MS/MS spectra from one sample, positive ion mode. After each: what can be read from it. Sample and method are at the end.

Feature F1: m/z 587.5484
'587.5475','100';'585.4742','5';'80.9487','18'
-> Reads as inorganic or metal-containing ion. A better scan would help confirm this. Estimated probability 0.78. Observed at 675 s.

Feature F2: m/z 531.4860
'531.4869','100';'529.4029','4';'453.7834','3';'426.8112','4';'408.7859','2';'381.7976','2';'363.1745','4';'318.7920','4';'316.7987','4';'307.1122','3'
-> The ion is C32H64N2NaO2+. This ion alone may not settle the call. Observed at 642 s.

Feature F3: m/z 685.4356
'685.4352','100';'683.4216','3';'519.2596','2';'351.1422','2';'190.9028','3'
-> The ion is C42H63NaO4P+. This ion alone may not settle the call. Observed at 674 s.

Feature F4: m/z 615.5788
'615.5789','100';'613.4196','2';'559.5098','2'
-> Reads as inorganic or metal-containing ion. A better scan would help confirm this. Estimated probability 0.78. Observed at 714 s.

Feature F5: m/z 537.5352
'537.5346','3' C34H69N2O2+ precursor;'300.3076','5';'299.3047','21' C18H39N2O+;'284.2852','2';'283.2814','19';'282.2786','100' C18H36NO+;'281.2940','16' C18H37N2+
-> [M+H]+ of C34H68N2O2; a weak lead is N-[2-(hexadecanoylamino)ethyl]hexadecanamide, CCCCCCCCCCCCCCCC(=O)NCCNC(=O)CCCCCCCCCCCCCCC or something close to it. Class: Fatty Acyls. Estimated probability 0.68. Observed at 691 s.
Chance of each structure for C34H68N2O2 [M+H]+: N-[2-(hexadecanoylamino)ethyl]hexadecanamide, CCCCCCCCCCCCCCCC(=O)NCCNC(=O)CCCCCCCCCCCCCCC, p=0.68; none of these, p=0.32

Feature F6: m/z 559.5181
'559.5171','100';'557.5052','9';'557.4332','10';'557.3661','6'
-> Reads as inorganic or metal-containing ion. A better scan would help confirm this. Estimated probability 0.78. Observed at 673 s.

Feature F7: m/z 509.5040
'509.5045','3' C32H65N2O2+ precursor;'507.3287','4';'310.3088','10' C20H40NO+;'299.3044','13' C18H39N2O+;'283.2812','14';'282.2786','100' C18H36NO+;'281.2953','11' C18H37N2+;'272.2786','2';'271.2732','15' C16H35N2O+;'256.2541','2';'255.2499','15';'254.2471','92' C16H32NO+;'253.2614','13';'243.2409','4';'226.2154','11' C14H28NO+;'225.2354','2'
-> [M+H]+ of C32H64N2O2; a weak lead is N-[2-(tetradecanoylamino)ethyl]hexadecanamide, CCCCCCCCCCCCCCCC(=O)NCCNC(=O)CCCCCCCCCCCCC or something close to it. Estimated probability 0.50. Observed at 640 s.
Chance of each structure for C32H64N2O2 [M+H]+: N-[2-(tetradecanoylamino)ethyl]hexadecanamide, CCCCCCCCCCCCCCCC(=O)NCCNC(=O)CCCCCCCCCCCCC, p=0.50; none of these, p=0.50

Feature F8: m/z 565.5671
'565.5681','8' C36H73N2O2+ precursor;'563.4238','8';'563.3753','7';'563.3218','8';'562.3937','6';'327.3378','18' C20H43N2O+;'311.3104','14';'310.3115','100' C20H40NO+;'309.3228','9';'299.3069','17';'284.2817','5';'283.2798','23';'282.2780','79' C18H36NO+;'281.2989','8';'209.1176','8';'142.9375','5';'115.9663','6';'80.9468','5'
-> [M+H]+ of C36H72N2O2; a weak lead is N-[2-(hexadecanoylamino)ethyl]octadecanamide, CCCCCCCCCCCCCCCCCC(=O)NCCNC(=O)CCCCCCCCCCCCCCC or something close to it. A better scan would help confirm this. Estimated probability 0.58. Observed at 661 s.
Chance of each structure for C36H72N2O2 [M+H]+: N-[2-(hexadecanoylamino)ethyl]octadecanamide, CCCCCCCCCCCCCCCCCC(=O)NCCNC(=O)CCCCCCCCCCCCCCC, p=0.58; none of these, p=0.42

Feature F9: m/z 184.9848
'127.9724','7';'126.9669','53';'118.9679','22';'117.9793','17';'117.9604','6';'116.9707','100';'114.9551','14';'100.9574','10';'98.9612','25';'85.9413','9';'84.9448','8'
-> Reads as inorganic or metal-containing ion. Estimated probability 0.80. Observed at 659 s.

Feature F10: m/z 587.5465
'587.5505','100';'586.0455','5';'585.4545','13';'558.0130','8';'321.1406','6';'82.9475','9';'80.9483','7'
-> Reads as inorganic or metal-containing ion. A better scan would help confirm this. Estimated probability 0.78. Observed at 660 s.

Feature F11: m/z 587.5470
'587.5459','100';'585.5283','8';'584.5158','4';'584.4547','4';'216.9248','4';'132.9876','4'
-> Reads as inorganic or metal-containing ion. Estimated probability 0.65. Observed at 712 s.

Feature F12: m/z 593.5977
'591.4197','3';'328.3397','3';'327.3370','21' C20H43N2O+;'311.3120','14';'310.3097','100' C20H40NO+;'309.3257','19' C20H41N2+;'226.9491','3';'158.9630','3'
-> [M+H]+ of C38H76N2O2; probably CCCCCCCCCCCCCCCCCC(=O)NCCNC(=O)CCCCCCCCCCCCCCCCC or a near isomer. Estimated probability 0.75. Observed at 717 s.
Chance of each structure for C38H76N2O2 [M+H]+: CCCCCCCCCCCCCCCCCC(=O)NCCNC(=O)CCCCCCCCCCCCCCCCC, p=0.75; none of these, p=0.25

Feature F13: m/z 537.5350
'537.5347','4' C34H69N2O2+ precursor;'535.3256','4';'489.8004','5';'471.7846','4';'454.7845','3';'426.7964','7';'421.2339','3';'415.8020','3';'408.7905','10';'381.8015','9';'371.1651','6';'365.1616','4';'363.7844','10';'354.8144','3';'336.8022','7';'318.7929','20';'309.1029','4';'307.1116','6';'300.2997','6';'299.3049','19' C18H39N2O+;'283.2838','21';'282.2792','100' C18H36NO+;'281.2938','15' C18H37N2+;'190.9046','3'
-> [M+H]+ of C34H68N2O2; a weak lead is N-[2-(hexadecanoylamino)ethyl]hexadecanamide, CCCCCCCCCCCCCCCC(=O)NCCNC(=O)CCCCCCCCCCCCCCC or something close to it. Estimated probability 0.64. Observed at 645 s.
Chance of each structure for C34H68N2O2 [M+H]+: N-[2-(hexadecanoylamino)ethyl]hexadecanamide, CCCCCCCCCCCCCCCC(=O)NCCNC(=O)CCCCCCCCCCCCCCC, p=0.64; none of these, p=0.36

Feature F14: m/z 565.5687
'565.5647','5' C36H73N2O2+ precursor;'563.3850','6';'562.4003','5';'399.1739','3';'328.3377','4';'327.3327','10';'312.3180','5';'311.3111','21';'310.3100','100' C20H40NO+;'309.3262','16' C20H41N2+;'300.3131','3';'299.3044','17' C18H39N2O+;'283.2835','16';'282.2800','93' C18H36NO+;'281.2952','13' C18H37N2+;'123.0791','2'
-> [M+H]+ of C36H72N2O2; probably N-[2-(hexadecanoylamino)ethyl]octadecanamide, CCCCCCCCCCCCCCCCCC(=O)NCCNC(=O)CCCCCCCCCCCCCCC or a near isomer. Class: Fatty Acyls. Estimated probability 0.73. Observed at 630 s.
Chance of each structure for C36H72N2O2 [M+H]+: N-[2-(hexadecanoylamino)ethyl]octadecanamide, CCCCCCCCCCCCCCCCCC(=O)NCCNC(=O)CCCCCCCCCCCCCCC, p=0.73; none of these, p=0.27

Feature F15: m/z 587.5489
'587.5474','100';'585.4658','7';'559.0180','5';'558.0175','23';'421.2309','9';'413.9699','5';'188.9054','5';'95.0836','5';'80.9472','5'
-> Reads as inorganic or metal-containing ion. A better scan would help confirm this. Estimated probability 0.78. Observed at 629 s.

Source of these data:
Sample origin: Acinonyx jubatus
MS platform: maXis
Dataset: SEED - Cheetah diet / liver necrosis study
